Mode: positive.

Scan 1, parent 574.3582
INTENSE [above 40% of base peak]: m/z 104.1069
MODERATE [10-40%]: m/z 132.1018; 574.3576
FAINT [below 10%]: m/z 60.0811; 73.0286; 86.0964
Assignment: Formula candidates: C29H52NO10+ (score 0.84, explains 95%). Under C29H52NO10+: main product ions: 132.1018 C6H14NO2+, 104.1069 C5H14NO+, 86.0964 C5H12N+. tR 4.8 min.

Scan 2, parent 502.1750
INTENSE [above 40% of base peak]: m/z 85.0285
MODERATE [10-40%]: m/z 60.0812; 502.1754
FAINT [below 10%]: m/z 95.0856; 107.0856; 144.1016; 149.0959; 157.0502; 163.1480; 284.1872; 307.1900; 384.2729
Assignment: Small ions: 163.1480 C12H19+, 144.1016 C7H14NO2+, 95.0856 C7H11+, 85.0285 C4H5O2+, 60.0812 C3H10N+. tR 4.9 min.

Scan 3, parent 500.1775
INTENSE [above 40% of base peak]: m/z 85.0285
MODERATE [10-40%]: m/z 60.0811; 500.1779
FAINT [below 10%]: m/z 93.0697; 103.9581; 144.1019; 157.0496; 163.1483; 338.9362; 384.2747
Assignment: Small ions: 163.1483 C12H19+, 157.0496 C7H9O4+, 144.1019 C7H14NO2+, 93.0697 C7H9+, 85.0285 C4H5O2+, 60.0811 C3H10N+. tR 4.9 min.

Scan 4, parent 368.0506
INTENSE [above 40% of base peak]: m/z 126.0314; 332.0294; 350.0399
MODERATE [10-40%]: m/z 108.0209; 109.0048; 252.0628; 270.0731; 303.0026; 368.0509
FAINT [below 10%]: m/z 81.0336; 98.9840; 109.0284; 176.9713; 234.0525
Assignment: Neutral losses: H2O to 350.0399, 2 H2O to 332.0294, H3PO4 to 270.0731. Formula candidates: C13H16NNaO8P+ (score 0.51, explains 98%); C14H16ClNNaO7+ (score 0.38, explains 98%); C10H20KNO9P+ (score 0.09, explains 98%). Top candidate: [M+Na]+ of C13H16NO8P. Under C13H16NNaO8P+: fragments: 350.0399 C13H14NNaO7P+, 270.0731 C13H13NNaO4+, 234.0525 C8H13NO5P+, 109.0284 C6H5O2+, 81.0336 C5H5O+. tR 5.0 min.

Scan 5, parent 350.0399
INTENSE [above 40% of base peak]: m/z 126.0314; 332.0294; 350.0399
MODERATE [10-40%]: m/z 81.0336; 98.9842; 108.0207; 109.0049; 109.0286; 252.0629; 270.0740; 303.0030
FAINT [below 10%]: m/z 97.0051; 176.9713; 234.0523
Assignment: Neutral losses: H2O to 332.0294, HPO3 to 270.0740, H3PO4 to 252.0629. Small ions: 109.0286 C6H5O2+, 81.0336 C5H5O+. Formula candidates: C14H14ClNNaO6+ (score 0.46, explains 93%). tR 5.0 min.

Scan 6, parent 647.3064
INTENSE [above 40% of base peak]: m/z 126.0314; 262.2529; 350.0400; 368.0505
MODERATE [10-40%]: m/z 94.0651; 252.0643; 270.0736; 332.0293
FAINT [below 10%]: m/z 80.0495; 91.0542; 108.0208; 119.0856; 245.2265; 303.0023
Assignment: Small ions: 119.0856 C9H11+, 94.0651 C6H8N+, 91.0542 C7H7+. tR 5.0 min.

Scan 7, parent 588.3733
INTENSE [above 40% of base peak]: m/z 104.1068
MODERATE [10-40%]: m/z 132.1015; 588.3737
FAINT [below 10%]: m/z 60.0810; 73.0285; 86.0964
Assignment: Formula candidates: C30H54NO10+ (score 0.81, explains 87%). Under C30H54NO10+: assigned ions: 132.1015 C6H14NO2+, 104.1068 C5H14NO+, 86.0964 C5H12N+. tR 5.3 min.

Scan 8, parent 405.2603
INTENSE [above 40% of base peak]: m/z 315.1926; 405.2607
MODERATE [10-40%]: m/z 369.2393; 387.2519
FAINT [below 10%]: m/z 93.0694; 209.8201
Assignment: Ion C22H38NaO5+, likely [M+Na]+ of C22H38O5; structure open. This scan alone may not settle the call. (p = 0.76). tR 5.7 min.
Peak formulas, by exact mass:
- m/z 405.2607 C22H38NaO5+ (precursor)
- m/z 315.1926 C18H28NaO3+ (loss of C4H10O2)
- m/z 93.0694 C7H9+
Candidates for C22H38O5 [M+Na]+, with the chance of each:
- misoprostol, CCCCC(C)(O)CC=CC1C(O)CC(=O)C1CCCCCCC(=O)OC, p=35%
- CCCCC(C)(O)CC=CC1C(O)CC(=O)C1CCCCCCC(=O)CO, p=3%
- 15(R)-15-methyl Prostaglandin F2-alpha methyl ester, CCCCCC(C)(O)C=CC1C(O)CC(O)C1CC=CCCCC(=O)OC, p=3%
- 16,16-dimethyl Prostaglandin E1, CCCCC(C)(C)C(O)C=CC1C(O)CC(=O)C1CCCCCCC(=O)O, p=3%
- something else, p=56%

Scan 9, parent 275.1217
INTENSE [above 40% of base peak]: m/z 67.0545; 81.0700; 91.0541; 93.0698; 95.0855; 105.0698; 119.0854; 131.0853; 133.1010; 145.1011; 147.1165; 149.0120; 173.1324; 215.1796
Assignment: Small ions: 173.1324 C13H17+, 147.1165 C11H15+, 145.1011 C11H13+, 133.1010 C10H13+, 131.0853 C10H11+, 119.0854 C9H11+, 105.0698 C8H9+, 95.0855 C7H11+, 93.0698 C7H9+, 91.0541 C7H7+, 81.0700 C6H9+, 67.0545 C5H7+. tR 5.7 min.

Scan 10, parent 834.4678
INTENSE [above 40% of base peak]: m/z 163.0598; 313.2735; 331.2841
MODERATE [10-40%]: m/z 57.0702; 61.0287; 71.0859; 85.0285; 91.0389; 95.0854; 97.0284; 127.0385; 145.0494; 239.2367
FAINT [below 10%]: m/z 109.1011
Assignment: Ion C37H72NO19+, likely [M+NH4]+ of C37H68O19; structure open. Class: Glycerolipids. (p = 0.86). tR 5.9 min.
Peak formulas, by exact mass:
- m/z 331.2841 C19H39O4+
- m/z 313.2735 C19H37O3+
- m/z 239.2367 C16H31O+
- m/z 163.0598 C6H11O5+
- m/z 145.0494 C6H9O4+
- m/z 127.0385 C6H7O3+
- m/z 109.1011 C8H13+
- m/z 97.0284 C5H5O2+
- m/z 95.0854 C7H11+
- m/z 91.0389 C3H7O3+
- m/z 85.0285 C4H5O2+
- m/z 71.0859 C5H11+
- m/z 61.0287 C2H5O2+
- m/z 57.0702 C4H9+

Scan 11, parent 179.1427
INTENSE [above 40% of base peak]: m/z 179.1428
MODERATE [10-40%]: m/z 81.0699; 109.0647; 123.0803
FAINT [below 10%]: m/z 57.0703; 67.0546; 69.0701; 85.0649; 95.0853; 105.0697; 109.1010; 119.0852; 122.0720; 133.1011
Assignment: Ion formula C12H19O+; adduct and structure open. This scan alone may not settle the call. (p = 0.98). tR 5.9 min.
Peak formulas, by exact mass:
- m/z 179.1428 C12H19O+ (precursor)
- m/z 133.1011 C10H13+ (loss of C2H6O)
- m/z 123.0803 C8H11O+ (loss of C4H8)
- m/z 119.0852 C9H11+ (loss of C3H8O)
- m/z 109.1010 C8H13+ (loss of C4H6O)
- m/z 109.0647 C7H9O+ (loss of C5H10)
- m/z 105.0697 C8H9+ (loss of C4H10O)
- m/z 95.0853 C7H11+ (loss of C5H8O)
- m/z 85.0649 C5H9O+ (loss of C7H10)
- m/z 81.0699 C6H9+ (loss of C6H10O)
- m/z 69.0701 C5H9+
- m/z 67.0546 C5H7+
- m/z 57.0703 C4H9+

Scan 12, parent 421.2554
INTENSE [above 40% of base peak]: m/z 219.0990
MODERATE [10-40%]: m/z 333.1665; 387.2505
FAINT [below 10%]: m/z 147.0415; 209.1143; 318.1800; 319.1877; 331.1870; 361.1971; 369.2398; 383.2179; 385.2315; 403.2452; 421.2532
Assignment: A weak lead: FA 21:3;O4 methyl ester, C22H38O6, [M+Na]+. (p = 0.61). tR 6.0 min.
Peak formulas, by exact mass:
- m/z 421.2532 C22H38NaO6+ (precursor)
- m/z 403.2452 C22H36NaO5+ (loss of H2O)
- m/z 361.1971 C19H30NaO5+ (loss of C3H8O)
- m/z 333.1665 C17H26NaO5+ (loss of C5H12O)
- m/z 331.1870 C18H28NaO4+ (loss of C4H10O2)
- m/z 319.1877 C17H28NaO4+
- m/z 219.0990 C11H16NaO3+
- m/z 209.1143 C10H18NaO3+
- m/z 147.0415 C7H8NaO2+

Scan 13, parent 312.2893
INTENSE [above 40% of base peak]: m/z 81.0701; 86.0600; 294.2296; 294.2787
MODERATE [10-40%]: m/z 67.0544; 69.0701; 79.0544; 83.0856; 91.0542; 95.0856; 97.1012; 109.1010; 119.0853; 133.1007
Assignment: A weak lead: SPB 19:2;O2, C19H37NO2, [M+H]+. (p = 0.84). tR 6.0 min.
Peak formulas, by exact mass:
- m/z 294.2787 C19H36NO+ (loss of H2O)
- m/z 133.1007 C10H13+
- m/z 119.0853 C9H11+
- m/z 109.1010 C8H13+
- m/z 97.1012 C7H13+
- m/z 95.0856 C7H11+
- m/z 91.0542 C7H7+
- m/z 86.0600 C4H8NO+
- m/z 83.0856 C6H11+
- m/z 81.0701 C6H9+
- m/z 79.0544 C6H7+
- m/z 69.0701 C5H9+
- m/z 67.0544 C5H7+

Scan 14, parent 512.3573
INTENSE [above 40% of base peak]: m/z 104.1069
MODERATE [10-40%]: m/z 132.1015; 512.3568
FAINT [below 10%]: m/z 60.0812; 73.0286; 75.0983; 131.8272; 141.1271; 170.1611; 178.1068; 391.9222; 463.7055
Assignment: Likely LDGCC 18:3, CCC=CCC=CCC=CCCCCCCCC(=O)OCC(O)COC(OCC[N+](C)(C)C)C(=O)[O-] or a close isomer (C28H49NO7, [M+H]+). This scan alone may not settle the call. (p = 0.77). tR 6.0 min.
Peak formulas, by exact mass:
- m/z 512.3568 C28H50NO7+ (precursor)
- m/z 178.1068 C7H16NO4+
- m/z 141.1271 C9H17O+
- m/z 132.1015 C6H14NO2+
- m/z 104.1069 C5H14NO+
- m/z 73.0286 C3H5O2+
- m/z 60.0812 C3H10N+
Candidates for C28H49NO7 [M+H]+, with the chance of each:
- LDGCC 18:3, CCC=CCC=CCC=CCCCCCCCC(=O)OCC(O)COC(OCC[N+](C)(C)C)C(=O)[O-], p=33%
- something else, p=67%

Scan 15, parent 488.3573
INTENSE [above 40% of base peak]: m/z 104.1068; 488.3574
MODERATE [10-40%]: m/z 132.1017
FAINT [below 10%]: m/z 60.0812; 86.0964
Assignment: Likely CCCCCCC=CCCCCCCCC(=O)OCC(O)COC(OCC[N+](C)(C)C)C(=O)[O-] or a close isomer (C26H49NO7, [M+H]+). (p = 0.77). tR 6.2 min.
Peak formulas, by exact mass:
- m/z 488.3574 C26H50NO7+ (precursor)
- m/z 132.1017 C6H14NO2+
- m/z 104.1068 C5H14NO+
Candidates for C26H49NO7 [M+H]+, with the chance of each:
- CCCCCCC=CCCCCCCCC(=O)OCC(O)COC(OCC[N+](C)(C)C)C(=O)[O-], p=77%
- something else, p=23%

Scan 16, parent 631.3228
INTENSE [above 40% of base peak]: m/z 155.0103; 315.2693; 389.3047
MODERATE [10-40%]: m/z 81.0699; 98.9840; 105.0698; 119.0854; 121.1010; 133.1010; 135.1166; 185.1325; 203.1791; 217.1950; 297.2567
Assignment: A weak lead: LPI 22:4, C31H53O12P, [M+H-H2O]+. (p = 0.64). tR 6.3 min.
Peak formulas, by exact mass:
- m/z 389.3047 C25H41O3+
- m/z 297.2567 C22H33+
- m/z 217.1950 C16H25+
- m/z 203.1791 C15H23+
- m/z 185.1325 C14H17+
- m/z 155.0103 C3H8O5P+
- m/z 135.1166 C10H15+
- m/z 133.1010 C10H13+
- m/z 121.1010 C9H13+
- m/z 119.0854 C9H11+
- m/z 105.0698 C8H9+
- m/z 98.9840 H4O4P+
- m/z 81.0699 C6H9+

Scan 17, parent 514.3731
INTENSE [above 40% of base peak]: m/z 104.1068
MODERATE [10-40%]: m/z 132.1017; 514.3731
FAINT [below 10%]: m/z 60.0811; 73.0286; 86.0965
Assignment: Tentative composition C28H52NO7+. Class: Fatty Acyls. (p = 0.84). tR 6.3 min.
Peak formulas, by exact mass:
- m/z 514.3731 C28H52NO7+ (precursor)
- m/z 132.1017 C6H14NO2+
- m/z 104.1068 C5H14NO+
- m/z 60.0811 C3H10N+

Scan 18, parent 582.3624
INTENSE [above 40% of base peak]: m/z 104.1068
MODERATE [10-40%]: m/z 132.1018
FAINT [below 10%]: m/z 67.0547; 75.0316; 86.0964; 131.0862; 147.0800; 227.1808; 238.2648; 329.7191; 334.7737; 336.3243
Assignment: Tentative composition C31H52NO9+. tR 6.5 min.
Peak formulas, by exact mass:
- m/z 147.0800 C10H11O+
- m/z 132.1018 C6H14NO2+
- m/z 131.0862 C10H11+
- m/z 104.1068 C5H14NO+
- m/z 86.0964 C5H12N+
- m/z 67.0547 C5H7+

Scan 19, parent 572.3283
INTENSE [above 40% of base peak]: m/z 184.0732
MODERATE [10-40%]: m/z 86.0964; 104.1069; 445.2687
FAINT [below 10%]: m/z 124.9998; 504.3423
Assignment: Small ions: 104.1069 C5H14NO+, 86.0964 C5H12N+. tR 6.5 min.

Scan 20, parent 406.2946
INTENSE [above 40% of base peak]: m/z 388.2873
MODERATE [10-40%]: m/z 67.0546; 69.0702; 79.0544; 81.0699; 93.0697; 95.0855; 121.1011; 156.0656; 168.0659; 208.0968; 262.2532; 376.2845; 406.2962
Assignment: Ion formula C24H40NO4+; adduct and structure open. (p = 0.94). tR 6.6 min.
Peak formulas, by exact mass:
- m/z 406.2962 C24H40NO4+ (precursor)
- m/z 376.2845 C23H38NO3+ (loss of CH2O)
- m/z 262.2532 C18H32N+
- m/z 208.0968 C11H14NO3+
- m/z 168.0659 C8H10NO3+
- m/z 156.0656 C7H10NO3+
- m/z 121.1011 C9H13+
- m/z 95.0855 C7H11+
- m/z 93.0697 C7H9+
- m/z 81.0699 C6H9+
- m/z 79.0544 C6H7+
- m/z 69.0702 C5H9+
- m/z 67.0546 C5H7+

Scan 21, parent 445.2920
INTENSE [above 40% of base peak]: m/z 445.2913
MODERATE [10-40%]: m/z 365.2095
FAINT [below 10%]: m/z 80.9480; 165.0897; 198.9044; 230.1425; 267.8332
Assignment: [M+K]+ of C22H46O6; a weak lead is Laureth-5, CCCCCCCCCCCCOCCOCCOCCOCCOCCO or something close to it. Class: Organooxygen compounds. This ion alone may not settle the call. (p = 0.58). tR 6.7 min.
Peak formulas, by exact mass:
- m/z 445.2913 C22H46KO6+ (precursor)
- m/z 365.2095 C19H34KO4+ (loss of C3H12O2)

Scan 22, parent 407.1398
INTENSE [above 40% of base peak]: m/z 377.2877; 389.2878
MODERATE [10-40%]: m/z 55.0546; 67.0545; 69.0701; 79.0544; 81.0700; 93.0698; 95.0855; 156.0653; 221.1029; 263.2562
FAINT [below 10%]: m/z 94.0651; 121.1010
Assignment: Small ions: 156.0653 C7H10NO3+, 121.1010 C9H13+, 95.0855 C7H11+, 94.0651 C6H8N+, 93.0698 C7H9+, 81.0700 C6H9+, 79.0544 C6H7+, 69.0701 C5H9+, 67.0545 C5H7+, 55.0546 C4H7+. tR 6.7 min.

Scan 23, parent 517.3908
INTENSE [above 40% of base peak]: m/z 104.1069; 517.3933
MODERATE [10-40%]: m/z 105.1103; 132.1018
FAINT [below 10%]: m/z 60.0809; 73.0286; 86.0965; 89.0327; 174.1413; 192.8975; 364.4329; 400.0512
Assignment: Small ions: 132.1018 C6H14NO2+, 104.1069 C5H14NO+, 86.0965 C5H12N+, 73.0286 C3H5O2+, 60.0809 C3H10N+. tR 6.7 min.

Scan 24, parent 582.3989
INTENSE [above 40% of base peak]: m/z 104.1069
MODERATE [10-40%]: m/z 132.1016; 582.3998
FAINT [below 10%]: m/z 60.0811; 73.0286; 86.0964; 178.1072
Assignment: Formula candidates: C32H56NO8+ (score 0.76, explains 78%). Under C32H56NO8+: peaks explained: 132.1016 C6H14NO2+, 104.1069 C5H14NO+, 86.0964 C5H12N+, 60.0811 C3H10N+. tR 6.8 min.

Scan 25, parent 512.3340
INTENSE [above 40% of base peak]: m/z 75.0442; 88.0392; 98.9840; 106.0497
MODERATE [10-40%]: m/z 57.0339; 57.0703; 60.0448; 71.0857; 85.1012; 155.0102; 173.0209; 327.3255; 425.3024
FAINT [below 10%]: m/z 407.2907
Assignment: Likely the lipid LPS O-18:0 (C24H50NO8P, [M+H]+). (p = 0.76). tR 6.9 min.
Peak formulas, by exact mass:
- m/z 425.3024 C21H46O6P+ (loss of C3H5NO2)
- m/z 407.2907 C21H44O5P+
- m/z 327.3255 C21H43O2+
- m/z 173.0209 C3H10O6P+
- m/z 155.0102 C3H8O5P+
- m/z 106.0497 C3H8NO3+
- m/z 98.9840 H4O4P+
- m/z 88.0392 C3H6NO2+
- m/z 85.1012 C6H13+
- m/z 75.0442 C3H7O2+
- m/z 71.0857 C5H11+
- m/z 60.0448 C2H6NO+
- m/z 57.0703 C4H9+
- m/z 57.0339 C3H5O+

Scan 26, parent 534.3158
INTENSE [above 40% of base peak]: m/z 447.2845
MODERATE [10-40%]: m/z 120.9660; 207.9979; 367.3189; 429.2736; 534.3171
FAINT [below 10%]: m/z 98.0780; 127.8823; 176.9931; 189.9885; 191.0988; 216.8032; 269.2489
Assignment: Likely the lipid LPS O-18:0 (C24H50NO8P, [M+Na]+). (p = 0.78). tR 6.9 min.
Peak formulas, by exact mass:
- m/z 534.3171 C24H50NNaO8P+ (precursor)
- m/z 447.2845 C21H45NaO6P+ (loss of C3H5NO2)
- m/z 429.2736 C21H43NaO5P+
- m/z 367.3189 C21H44NaO3+
- m/z 207.9979 C3H8NNaO6P+
- m/z 176.9931 C3H7NaO5P+

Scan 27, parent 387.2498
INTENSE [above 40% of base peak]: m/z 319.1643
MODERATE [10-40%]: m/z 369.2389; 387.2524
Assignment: Tentative composition C22H36NaO4+. Some main peaks are unassigned, so the spectrum may be mixed. tR 7.0 min.

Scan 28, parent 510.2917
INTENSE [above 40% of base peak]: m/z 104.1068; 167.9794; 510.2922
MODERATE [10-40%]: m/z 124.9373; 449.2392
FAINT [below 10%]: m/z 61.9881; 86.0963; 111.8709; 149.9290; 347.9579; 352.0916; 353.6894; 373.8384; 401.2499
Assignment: Small ions: 104.1068 C5H14NO+, 86.0963 C5H12N+. tR 7.1 min.

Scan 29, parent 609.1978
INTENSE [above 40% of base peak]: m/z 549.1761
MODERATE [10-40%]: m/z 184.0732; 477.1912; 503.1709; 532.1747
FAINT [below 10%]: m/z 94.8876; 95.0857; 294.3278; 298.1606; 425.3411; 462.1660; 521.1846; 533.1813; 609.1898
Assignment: Neutral losses: C2H4O2 to 549.1761. Formula candidates: C33H29N4O8+ (score 0.10, explains 86%). tR 7.2 min.

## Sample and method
Source given for the study: environmental samples
Acquired on: Q Exactive
Study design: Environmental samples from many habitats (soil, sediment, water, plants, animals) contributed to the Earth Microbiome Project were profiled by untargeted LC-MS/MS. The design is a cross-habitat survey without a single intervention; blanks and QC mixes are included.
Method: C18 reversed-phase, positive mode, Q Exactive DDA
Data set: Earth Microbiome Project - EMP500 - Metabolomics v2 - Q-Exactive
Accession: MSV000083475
